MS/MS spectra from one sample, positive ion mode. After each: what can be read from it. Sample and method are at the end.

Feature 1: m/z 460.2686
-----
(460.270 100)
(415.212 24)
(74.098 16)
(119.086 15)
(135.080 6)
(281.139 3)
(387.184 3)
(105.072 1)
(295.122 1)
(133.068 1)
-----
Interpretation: Best ion formula, uncertain: C26H38NO6+. Retention time: 31 s.
Assigned peaks: 460.270 C26H38NO6+ precursor; 415.212 C24H31O6+ loss of C2H7N; 387.184 C22H27O6+ loss of C4H11N; 281.139 C15H21O5+ loss of C11H17NO; 135.080 C9H11O+; 119.086 C9H11+

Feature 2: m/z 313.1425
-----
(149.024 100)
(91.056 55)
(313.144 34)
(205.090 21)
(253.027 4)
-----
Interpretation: Likely Benzyl butyl phthalate, CCCCOC(=O)c1ccccc1C(=O)OCc1ccccc1 or a close isomer (C19H20O4, [M+H]+). Class: Benzene and substituted derivatives. A better scan would help confirm this. Retention time: 56 s.
Structure candidates for C19H20O4 [M+H]+, most likely first: 0.83 Benzyl butyl phthalate, CCCCOC(=O)c1ccccc1C(=O)OCc1ccccc1; 0.17 none of these
Assigned peaks: 313.144 C19H21O4+ precursor; 149.024 C8H5O3+ loss of C11H16O

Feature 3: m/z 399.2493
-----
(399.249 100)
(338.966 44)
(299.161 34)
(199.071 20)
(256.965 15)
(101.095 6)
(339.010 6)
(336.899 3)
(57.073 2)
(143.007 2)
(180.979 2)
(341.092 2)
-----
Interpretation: Best ion formula, uncertain: C18H40O7P+. Retention time: 98 s.

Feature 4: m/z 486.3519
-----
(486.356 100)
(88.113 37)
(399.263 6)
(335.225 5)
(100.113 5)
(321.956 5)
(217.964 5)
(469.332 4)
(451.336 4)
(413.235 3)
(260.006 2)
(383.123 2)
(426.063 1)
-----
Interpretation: Best ion formula, uncertain: C28H49NNaO4+. Another ion of the same compound would help confirm this. Retention time: 98 s.
Assigned peaks: 486.356 C28H49NNaO4+ precursor; 469.332 C28H46NaO4+ loss of NH3; 100.113 C6H14N+; 88.113 C5H14N+

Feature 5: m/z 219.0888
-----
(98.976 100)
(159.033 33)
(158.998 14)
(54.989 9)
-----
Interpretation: Reads as metal adduct ion. Retention time: 125 s.

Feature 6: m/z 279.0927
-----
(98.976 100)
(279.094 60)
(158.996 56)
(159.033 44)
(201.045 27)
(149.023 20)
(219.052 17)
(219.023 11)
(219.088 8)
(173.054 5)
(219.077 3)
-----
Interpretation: Ion formula C18H16OP+; adduct and structure open. Some main peaks are unassigned, so the spectrum may be mixed. Retention time: 127 s.

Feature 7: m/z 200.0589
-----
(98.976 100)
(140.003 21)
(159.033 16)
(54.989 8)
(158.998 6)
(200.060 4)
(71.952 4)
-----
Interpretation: Reads as calcium adduct ion (CaC7H14NO3+). Retention time: 134 s.

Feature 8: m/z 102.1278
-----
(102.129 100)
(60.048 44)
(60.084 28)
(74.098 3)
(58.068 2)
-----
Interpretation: Best ion formula, uncertain: C6H16N+. Retention time: 137 s.

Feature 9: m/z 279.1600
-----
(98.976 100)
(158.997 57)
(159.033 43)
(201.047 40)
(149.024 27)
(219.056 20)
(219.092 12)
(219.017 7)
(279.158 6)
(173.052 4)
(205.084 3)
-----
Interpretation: Reads as calcium adduct ion (CaC10H27N2O4+). Retention time: 151 s.

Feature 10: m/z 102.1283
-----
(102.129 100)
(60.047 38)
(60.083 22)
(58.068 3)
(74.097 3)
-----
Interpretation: Best ion formula, uncertain: C6H16N+. Retention time: 157 s.

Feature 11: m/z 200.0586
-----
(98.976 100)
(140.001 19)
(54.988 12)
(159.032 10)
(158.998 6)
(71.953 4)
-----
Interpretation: Reads as calcium adduct ion (CaC7H14NO3+). Retention time: 163 s.

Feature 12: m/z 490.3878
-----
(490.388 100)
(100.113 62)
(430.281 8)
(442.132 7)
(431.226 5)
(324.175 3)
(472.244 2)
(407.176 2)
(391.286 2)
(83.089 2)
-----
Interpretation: Ion C30H52NO4+, likely [M+H]+ of C30H51NO4; structure open. Class: Steroids and steroid derivatives. A better scan would help confirm this. Retention time: 190 s.
Assigned peaks: 490.388 C30H52NO4+ precursor; 100.113 C6H14N+

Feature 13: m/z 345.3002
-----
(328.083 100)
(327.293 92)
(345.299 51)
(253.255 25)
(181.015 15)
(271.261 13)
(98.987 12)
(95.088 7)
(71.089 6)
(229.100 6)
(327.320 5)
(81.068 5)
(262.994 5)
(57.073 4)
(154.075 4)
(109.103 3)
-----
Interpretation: Ion formula C20H41O4+; adduct and structure open. A better scan would help confirm this. Retention time: 193 s.

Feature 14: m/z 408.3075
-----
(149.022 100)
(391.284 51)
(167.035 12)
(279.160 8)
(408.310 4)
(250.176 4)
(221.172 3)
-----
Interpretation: Ion C24H42NO4+, likely [M+NH4]+ of C24H38O4; structure open. Retention time: 194 s.
Structure candidates for C24H38O4 [M+NH4]+, most likely first: 0.30 Bis(2-ethylhexyl) terephthalate, CCCCC(CC)COC(=O)c1ccc(C(=O)OCC(CC)CCCC)cc1; 0.09 bis(2-ethylhexyl) benzene-1,3-dicarboxylate, CCCCC(CC)COC(=O)c1cccc(C(=O)OCC(CC)CCCC)c1; 0.06 dioctyl benzene-1,4-dicarboxylate, CCCCCCCCOC(=O)c1ccc(C(=O)OCCCCCCCC)cc1; 0.04 bis(6-methylheptyl) benzene-1,3-dicarboxylate, CC(C)CCCCCOC(=O)c1cccc(C(=O)OCCCCCC(C)C)c1; 0.04 dioctyl benzene-1,3-dicarboxylate, CCCCCCCCOC(=O)c1cccc(C(=O)OCCCCCCCC)c1; 0.47 none of these
Assigned peaks: 408.310 C24H42NO4+ precursor; 391.284 C24H39O4+ loss of NH3; 279.160 C16H23O4+ loss of C8H19N; 167.035 C8H7O4+; 149.022 C8H5O3+

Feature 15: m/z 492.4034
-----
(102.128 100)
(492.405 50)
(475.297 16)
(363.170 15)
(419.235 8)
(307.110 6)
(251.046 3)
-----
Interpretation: Best ion formula, uncertain: C28H55NNaO4+. Another ion of the same compound would help confirm this. Retention time: 201 s.
Assigned peaks: 492.405 C28H55NNaO4+ precursor; 102.128 C6H16N+

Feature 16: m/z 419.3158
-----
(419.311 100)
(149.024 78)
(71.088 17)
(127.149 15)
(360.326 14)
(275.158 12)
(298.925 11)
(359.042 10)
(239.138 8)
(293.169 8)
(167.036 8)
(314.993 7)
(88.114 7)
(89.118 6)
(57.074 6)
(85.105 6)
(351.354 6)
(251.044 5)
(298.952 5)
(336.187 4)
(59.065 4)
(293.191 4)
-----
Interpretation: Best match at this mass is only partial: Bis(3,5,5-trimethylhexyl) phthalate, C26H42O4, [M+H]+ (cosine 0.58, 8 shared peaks). No confident formula. By mass alone: 127.149 C9H19+. Retention time: 268 s.

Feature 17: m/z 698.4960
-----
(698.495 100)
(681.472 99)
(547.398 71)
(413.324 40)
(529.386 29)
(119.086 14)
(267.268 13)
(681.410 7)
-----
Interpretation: Best ion formula, uncertain: C42H68NO7+. Retention time: 352 s.
Structure candidates for C42H64O7 [M+NH4]+, most likely first: 0.23 CCCCCCCCCCCCCCCCCC(=O)OCC(O)C1OC(c2ccc(C)c(C)c2)OC2COC(c3ccc(C)c(C)c3)OC21; 0.77 none of these
Assigned peaks: 698.495 C42H68NO7+ precursor; 681.472 C42H65O7+ loss of NH3; 547.398 C33H55O6+ loss of C9H13NO; 529.386 C33H53O5+ loss of C9H15NO2; 413.324 C24H45O5+; 267.268 C18H35O+; 119.086 C9H11+

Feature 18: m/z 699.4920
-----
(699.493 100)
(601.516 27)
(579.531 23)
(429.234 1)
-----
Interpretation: Ion C37H73NaO8P+, likely [M+Na]+ of C37H73O8P; structure open. Class: Glycerophospholipids. Retention time: 406 s.
Assigned peaks: 699.493 C37H73NaO8P+ precursor; 601.516 C37H70NaO4+ loss of H3PO4; 579.531 C35H72NaO4+ loss of C2HO4P

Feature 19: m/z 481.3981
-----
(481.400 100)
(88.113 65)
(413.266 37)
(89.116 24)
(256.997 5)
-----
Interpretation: Best ion formula, uncertain: C28H53N2O4+. Another ion of the same compound would help confirm this. Retention time: 414 s.
Assigned peaks: 481.400 C28H53N2O4+ precursor; 88.113 C5H14N+

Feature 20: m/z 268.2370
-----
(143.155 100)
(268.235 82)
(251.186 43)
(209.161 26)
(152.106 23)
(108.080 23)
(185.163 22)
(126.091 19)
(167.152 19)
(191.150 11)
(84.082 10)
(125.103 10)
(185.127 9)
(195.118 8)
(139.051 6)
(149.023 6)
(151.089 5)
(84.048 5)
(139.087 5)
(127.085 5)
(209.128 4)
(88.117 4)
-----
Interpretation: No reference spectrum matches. No confident formula. By mass alone: 143.155 C8H19N2+, 84.082 C5H10N+. Retention time: 446 s.

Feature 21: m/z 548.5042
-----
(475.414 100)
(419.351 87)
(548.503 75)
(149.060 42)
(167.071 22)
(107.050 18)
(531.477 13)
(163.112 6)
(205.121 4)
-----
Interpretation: Likely Irganox 1076, CCCCCCCCCCCCCCCCCCOC(=O)CCc1cc(C(C)(C)C)c(O)c(C(C)(C)C)c1 or a close isomer (C35H62O3, [M+NH4]+). Class: Fatty Acyls. Retention time: 501 s.
Structure candidates for C35H62O3 [M+NH4]+, most likely first: 0.41 Irganox 1076, CCCCCCCCCCCCCCCCCCOC(=O)CCc1cc(C(C)(C)C)c(O)c(C(C)(C)C)c1; 0.59 none of these
Assigned peaks: 548.503 C35H66NO3+ precursor; 531.477 C35H63O3+ loss of NH3; 475.414 C31H55O3+ loss of C4H11N; 419.351 C27H47O3+ loss of C8H19N; 167.071 C9H11O3+; 163.112 C11H15O+; 149.060 C9H9O2+; 107.050 C7H7O+

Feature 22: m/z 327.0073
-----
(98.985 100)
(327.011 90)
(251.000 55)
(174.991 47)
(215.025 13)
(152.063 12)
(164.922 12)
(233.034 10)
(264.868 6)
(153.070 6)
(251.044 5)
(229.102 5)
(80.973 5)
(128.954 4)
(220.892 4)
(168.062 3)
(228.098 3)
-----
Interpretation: Best ion formula, uncertain: C9H19Cl3O4P+. Retention time: 1071 s.

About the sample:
Run type: standard
Material: lipid standards
Method: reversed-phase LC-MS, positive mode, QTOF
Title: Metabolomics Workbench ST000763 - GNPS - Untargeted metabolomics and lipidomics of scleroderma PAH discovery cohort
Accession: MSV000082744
